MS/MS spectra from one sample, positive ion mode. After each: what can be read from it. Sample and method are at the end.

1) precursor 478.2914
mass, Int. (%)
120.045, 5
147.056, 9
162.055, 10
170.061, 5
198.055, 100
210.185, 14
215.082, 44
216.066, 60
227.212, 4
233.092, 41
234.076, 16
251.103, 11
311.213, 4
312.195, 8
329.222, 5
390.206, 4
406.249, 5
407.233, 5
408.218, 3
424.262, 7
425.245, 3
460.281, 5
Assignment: Candidate ion formulas, none certain: C25H40N3O6+ (100% of fragment height); C22H44N3O6S+ (100% of fragment height). The first would be C25H39N3O6 as [M+H]+. Under C25H40N3O6+: fragment formulas: 460.281 C25H38N3O5+, 424.262 C25H34N3O3+, 407.233 C25H31N2O3+, 406.249 C25H32N3O2+, 329.222 C20H29N2O2+, 312.195 C20H26NO2+, 311.213 C20H27N2O+, 251.103 C12H15N2O4+, 234.076 C12H12NO4+, 233.092 C12H13N2O3+, 216.066 C12H10NO3+, 215.082 C12H11N2O2+, 210.185 C13H24NO+, 198.055 C12H8NO2+, 170.061 C11H8NO+, 162.055 C9H8NO2+, 147.056 C8H7N2O+, 120.045 C7H6NO+. RT = 221 s

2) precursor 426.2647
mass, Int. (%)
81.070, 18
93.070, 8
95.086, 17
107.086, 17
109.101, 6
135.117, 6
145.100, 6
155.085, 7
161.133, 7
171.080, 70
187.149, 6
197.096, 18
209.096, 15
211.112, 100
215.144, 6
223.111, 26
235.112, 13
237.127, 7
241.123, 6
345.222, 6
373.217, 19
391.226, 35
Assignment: Best ion formula, uncertain: C26H36NO4+. (p = 0.60). RT = 222 s.
Peak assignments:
m/z 391.226 C26H31O3+ (H2O + NH3 lost)
m/z 373.217 C26H29O2+ (2 H2O + NH3 lost)
m/z 345.222 C25H29O+ (CH7NO3 lost)
m/z 241.123 C16H17O2+
m/z 237.127 C17H17O+
m/z 235.112 C17H15O+
m/z 223.111 C16H15O+
m/z 215.144 C15H19O+
m/z 211.112 C15H15O+
m/z 209.096 C15H13O+
m/z 197.096 C14H13O+
m/z 187.149 C14H19+
m/z 171.080 C12H11O+
m/z 161.133 C12H17+
m/z 155.085 C12H11+
m/z 145.100 C11H13+
m/z 135.117 C10H15+
m/z 109.101 C8H13+
m/z 107.086 C8H11+
m/z 95.086 C7H11+
m/z 93.070 C7H9+
m/z 81.070 C6H9+

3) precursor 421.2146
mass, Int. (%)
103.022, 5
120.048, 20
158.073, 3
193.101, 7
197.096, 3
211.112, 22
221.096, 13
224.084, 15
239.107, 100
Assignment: Candidate ion formulas, none certain: C22H33N2O4S+ (100% of fragment height). RT = 226 s

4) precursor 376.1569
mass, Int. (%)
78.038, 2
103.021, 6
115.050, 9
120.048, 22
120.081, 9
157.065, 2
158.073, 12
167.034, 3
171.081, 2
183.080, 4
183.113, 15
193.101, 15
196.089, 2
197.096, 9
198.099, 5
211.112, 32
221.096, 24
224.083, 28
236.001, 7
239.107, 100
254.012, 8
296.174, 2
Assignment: Fragments with one fitting formula: 120.081 C8H10N+. Candidate ion formulas, none certain: C20H26NO4S+ (83% of fragment height). RT = 226 s

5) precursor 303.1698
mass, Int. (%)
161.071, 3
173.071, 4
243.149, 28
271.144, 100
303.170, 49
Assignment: Ion C17H23N2O3+, likely [M+H]+ of C17H22N2O3; structure open. (p = 0.72). RT = 227 s.
Peak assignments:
m/z 303.170 C17H23N2O3+ precursor
m/z 271.144 C16H19N2O2+ (CH4O lost)
m/z 243.149 C15H19N2O+ (C2H4O2 lost)
m/z 173.071 C10H9N2O+

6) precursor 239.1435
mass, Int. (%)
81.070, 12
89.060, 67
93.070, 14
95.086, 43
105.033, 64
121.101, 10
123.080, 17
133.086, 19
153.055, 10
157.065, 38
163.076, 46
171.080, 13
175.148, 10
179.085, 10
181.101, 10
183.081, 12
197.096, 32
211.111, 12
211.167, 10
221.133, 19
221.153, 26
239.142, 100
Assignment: Best ion formula, uncertain: C17H19O+. The call may need more than this one scan. (p = 0.59). RT = 231 s.
Peak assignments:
m/z 239.142 C17H19O+ precursor
m/z 221.133 C17H17+ (H2O lost)
m/z 211.111 C15H15O+ (C2H4 lost)
m/z 197.096 C14H13O+ (C3H6 lost)
m/z 183.081 C13H11O+ (C4H8 lost)
m/z 181.101 C14H13+ (C3H6O lost)
m/z 179.085 C14H11+ (C3H8O lost)
m/z 171.080 C12H11O+ (C5H8 lost)
m/z 157.065 C11H9O+ (C6H10 lost)
m/z 123.080 C8H11O+
m/z 121.101 C9H13+
m/z 105.033 C7H5O+
m/z 95.086 C7H11+
m/z 93.070 C7H9+
m/z 81.070 C6H9+

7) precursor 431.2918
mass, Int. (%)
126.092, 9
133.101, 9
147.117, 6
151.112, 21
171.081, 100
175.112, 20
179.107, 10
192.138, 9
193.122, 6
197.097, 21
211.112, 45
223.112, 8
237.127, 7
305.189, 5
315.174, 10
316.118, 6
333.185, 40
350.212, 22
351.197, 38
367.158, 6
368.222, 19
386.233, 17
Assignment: Losses from the precursor: C2H7N to 386.233. Fragments with one fitting formula: 147.117 C11H15+, 133.101 C10H13+. Candidate ion formulas, none certain: C25H39N2O4+ (75% of fragment height). RT = 234 s

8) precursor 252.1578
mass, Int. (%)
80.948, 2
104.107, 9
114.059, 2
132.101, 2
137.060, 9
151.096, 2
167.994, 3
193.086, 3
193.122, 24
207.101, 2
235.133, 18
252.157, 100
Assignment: Candidate ion formulas, none certain: C14H22NO3+ (77% of fragment height). Under C14H22NO3+: fragments: 235.133 C14H19O3+, 207.101 C12H15O3+, 193.122 C12H17O2+, 193.086 C11H13O3+, 137.060 C8H9O2+, 132.101 C6H14NO2+, 104.107 C5H14NO+. RT = 234 s

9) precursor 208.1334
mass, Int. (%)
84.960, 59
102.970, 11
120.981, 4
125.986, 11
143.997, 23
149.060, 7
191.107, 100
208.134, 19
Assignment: Composition C12H18NO2+; not identified further. RT = 239 s

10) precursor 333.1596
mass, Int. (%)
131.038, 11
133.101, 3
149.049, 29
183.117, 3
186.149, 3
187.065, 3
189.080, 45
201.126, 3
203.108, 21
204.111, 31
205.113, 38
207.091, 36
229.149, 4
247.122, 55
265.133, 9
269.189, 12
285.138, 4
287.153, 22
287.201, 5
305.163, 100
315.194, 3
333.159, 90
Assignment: Ion C21H21N2O2+, likely [M+H]+ of C21H20N2O2; structure open. (p = 0.71). RT = 240 s.
Peak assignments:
m/z 333.159 C21H21N2O2+ precursor
m/z 305.163 C20H21N2O+ (CO lost)
m/z 287.153 C20H19N2+ (CH2O2 lost)
m/z 285.138 C20H17N2+ (CH4O2 lost)
m/z 265.133 C17H17N2O+ (C4H4O lost)
m/z 247.122 C17H15N2+ (C4H6O2 lost)
m/z 207.091 C14H11N2+
m/z 203.108 C13H15O2+
m/z 189.080 C11H11NO2+•

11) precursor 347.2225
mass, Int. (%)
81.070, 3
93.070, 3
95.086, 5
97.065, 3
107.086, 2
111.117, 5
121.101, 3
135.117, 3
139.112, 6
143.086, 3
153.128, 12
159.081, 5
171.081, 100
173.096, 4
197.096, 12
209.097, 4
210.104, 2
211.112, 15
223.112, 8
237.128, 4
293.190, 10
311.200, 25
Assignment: Ion C21H31O4+, likely [M+H]+ of C21H30O4; structure open. (p = 0.88). RT = 243 s.
Peak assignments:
m/z 311.200 C21H27O2+ (2 H2O lost)
m/z 293.190 C21H25O+ (3 H2O lost)
m/z 171.081 C12H11O+
m/z 159.081 C11H11O+
m/z 153.128 C10H17O+
m/z 139.112 C9H15O+
m/z 111.117 C8H15+
m/z 95.086 C7H11+

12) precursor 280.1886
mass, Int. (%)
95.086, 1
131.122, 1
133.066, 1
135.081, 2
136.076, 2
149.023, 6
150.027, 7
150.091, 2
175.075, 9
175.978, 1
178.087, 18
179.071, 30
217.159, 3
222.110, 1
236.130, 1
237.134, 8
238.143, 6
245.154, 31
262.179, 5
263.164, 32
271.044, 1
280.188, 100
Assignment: Losses from the precursor: H2O to 262.179, C3H6 to 238.143. RT = 244 s

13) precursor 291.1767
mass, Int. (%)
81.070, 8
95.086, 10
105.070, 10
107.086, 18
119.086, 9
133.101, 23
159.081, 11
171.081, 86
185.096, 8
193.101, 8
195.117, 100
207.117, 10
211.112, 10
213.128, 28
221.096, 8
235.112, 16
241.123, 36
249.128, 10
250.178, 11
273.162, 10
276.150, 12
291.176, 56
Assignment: Fragments with one fitting formula: 133.101 C10H13+, 119.086 C9H11+, 107.086 C8H11+, 105.070 C8H9+, 95.086 C7H11+, 81.070 C6H9+. RT = 246 s

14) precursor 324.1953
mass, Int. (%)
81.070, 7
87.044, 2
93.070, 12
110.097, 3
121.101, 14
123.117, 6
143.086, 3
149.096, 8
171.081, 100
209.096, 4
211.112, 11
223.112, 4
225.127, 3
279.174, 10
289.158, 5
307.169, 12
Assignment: Best ion formula, uncertain: C21H26NO2+. (p = 0.82). RT = 246 s.
Peak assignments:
m/z 307.169 C21H23O2+ (NH3 lost)
m/z 289.158 C21H21O+ (H2O + NH3 lost)
m/z 279.174 C20H23O+ (CH3NO lost)
m/z 223.112 C16H15O+
m/z 211.112 C15H15O+
m/z 171.081 C12H11O+
m/z 149.096 C10H13O+
m/z 123.117 C9H15+
m/z 121.101 C9H13+
m/z 93.070 C7H9+
m/z 81.070 C6H9+

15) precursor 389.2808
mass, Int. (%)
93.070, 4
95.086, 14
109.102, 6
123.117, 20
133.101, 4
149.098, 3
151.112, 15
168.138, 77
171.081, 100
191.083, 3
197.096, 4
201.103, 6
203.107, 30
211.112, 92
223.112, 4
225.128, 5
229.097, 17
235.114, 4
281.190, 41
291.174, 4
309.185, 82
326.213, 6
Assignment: Fragments with one fitting formula: 151.112 C10H15O+, 123.117 C9H15+, 109.102 C8H13+, 95.086 C7H11+. Candidate ion formulas, none certain: C23H37N2O3+ (75% of fragment height). RT = 252 s

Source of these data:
Species: Amycolatopsis
Instrument: Q-Exactive
Study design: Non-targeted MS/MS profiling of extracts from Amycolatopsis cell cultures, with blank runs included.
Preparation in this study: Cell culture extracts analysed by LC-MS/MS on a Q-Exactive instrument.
Sample metadata: material: cell culture extract; method: Q-Exactive LC-MS/MS
Study: Amycolatopsis Extracts
